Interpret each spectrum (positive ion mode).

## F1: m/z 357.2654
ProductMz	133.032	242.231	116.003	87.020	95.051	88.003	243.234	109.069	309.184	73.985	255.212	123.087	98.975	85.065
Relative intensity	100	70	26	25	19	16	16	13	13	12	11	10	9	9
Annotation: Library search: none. Formula: undetermined. Small ions: 85.065 C5H9O+. Retention 301 s.

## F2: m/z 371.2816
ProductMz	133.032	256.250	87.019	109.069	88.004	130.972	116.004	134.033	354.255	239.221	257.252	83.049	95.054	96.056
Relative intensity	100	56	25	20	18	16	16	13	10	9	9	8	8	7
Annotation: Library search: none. Formula: undetermined. Precursor loses NH3 to 354.255. Small ions: 83.049 C5H7O+. Retention 317 s.

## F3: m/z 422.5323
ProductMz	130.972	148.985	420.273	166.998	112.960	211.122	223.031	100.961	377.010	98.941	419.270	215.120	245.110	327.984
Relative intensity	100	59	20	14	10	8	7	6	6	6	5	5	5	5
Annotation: Reads as inorganic or metal-containing ion. Retention 292 s.

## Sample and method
Sample origin: Staphylococcus sp.
Mass spectrometer: impact HD
Preparation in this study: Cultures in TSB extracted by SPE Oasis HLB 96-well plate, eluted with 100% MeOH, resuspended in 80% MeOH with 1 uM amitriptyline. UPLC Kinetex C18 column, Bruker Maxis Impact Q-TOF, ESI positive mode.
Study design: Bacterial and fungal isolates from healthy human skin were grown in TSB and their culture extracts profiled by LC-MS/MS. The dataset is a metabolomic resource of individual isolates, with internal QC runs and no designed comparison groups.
Run details: material: culture extract of skin isolate; extract: SPE HLB, 100% MeOH elution; medium: TSB; setting: human skin isolate
Study: Human Skin Microbiome Isolates
Keywords: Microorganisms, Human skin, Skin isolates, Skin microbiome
